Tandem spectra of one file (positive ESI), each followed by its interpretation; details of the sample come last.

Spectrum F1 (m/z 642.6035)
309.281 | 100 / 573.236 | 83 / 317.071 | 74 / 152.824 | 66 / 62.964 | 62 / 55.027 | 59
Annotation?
Ion formula probably C39H80NO5+. Some main peaks are unassigned, so the spectrum may be mixed.

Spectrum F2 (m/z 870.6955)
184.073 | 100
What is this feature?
Likely formula C50H96NO8P ([M+H]+, ion C50H97NO8P+). A better scan would help confirm this. Estimated probability 0.83.
Assigned peaks: 184.073 = C5H15NO4P+

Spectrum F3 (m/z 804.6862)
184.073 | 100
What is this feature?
Likely formula C46H94NO7P ([M+H]+, ion C46H95NO7P+). Class: Glycerophospholipids. Estimated probability 0.85.
Assigned peaks: 184.073 = C5H15NO4P+

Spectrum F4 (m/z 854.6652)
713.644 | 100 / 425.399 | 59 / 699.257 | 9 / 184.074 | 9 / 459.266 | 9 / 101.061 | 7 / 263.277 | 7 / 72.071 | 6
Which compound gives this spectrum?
Ion formula probably C49H93NO8P+. Class: Glycerophospholipids. Estimated probability 0.77.
Assigned peaks: 101.061 = C5H9O2+ | 184.074 = C5H15NO4P+ | 425.399 = C27H53O3+ | 459.266 = C27H40O4P+ | 713.644 = C47H85O4+

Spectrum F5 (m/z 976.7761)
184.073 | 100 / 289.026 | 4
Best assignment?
Likely the lipid PC 50:5 (C58H106NO8P, [M+H]+). Estimated probability 0.81.
Assigned peaks: 184.073 = C5H15NO4P+ | 289.026 = C14H10O5P+

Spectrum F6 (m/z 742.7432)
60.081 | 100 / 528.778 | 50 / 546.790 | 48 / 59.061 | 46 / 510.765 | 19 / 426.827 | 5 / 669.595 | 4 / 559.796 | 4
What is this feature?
Fragments with one fitting formula: 60.081 C3H10N+, 59.061 C2H7N2+.

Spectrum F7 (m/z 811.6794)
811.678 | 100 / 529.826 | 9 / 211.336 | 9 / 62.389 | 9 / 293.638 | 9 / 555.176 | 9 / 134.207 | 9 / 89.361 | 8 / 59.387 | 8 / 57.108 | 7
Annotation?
Ion formula C50H92NaO6+; adduct and structure open. This ion alone may not settle the call.

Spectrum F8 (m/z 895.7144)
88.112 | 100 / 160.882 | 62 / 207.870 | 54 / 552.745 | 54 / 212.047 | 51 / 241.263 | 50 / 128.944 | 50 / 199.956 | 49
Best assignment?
Ion formula C55H100KO6+; adduct and structure open. This ion alone may not settle the call. Some main peaks are unassigned, so the spectrum may be mixed.

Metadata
Source: Homo sapiens
MS platform: Thermo Q Exactive Orbitrap
Preparation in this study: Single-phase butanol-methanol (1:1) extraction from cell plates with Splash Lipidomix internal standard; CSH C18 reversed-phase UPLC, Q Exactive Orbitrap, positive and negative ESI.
Sample: method: positive polarity, reversed-phase C18; strain: LNCaP AI; material: LNCaP AI cells; extract: butanol-methanol (1:1); chromatography: Reversed phase; Acquity CSH C18 (100 x 2.1mm, 1.7um)
Title: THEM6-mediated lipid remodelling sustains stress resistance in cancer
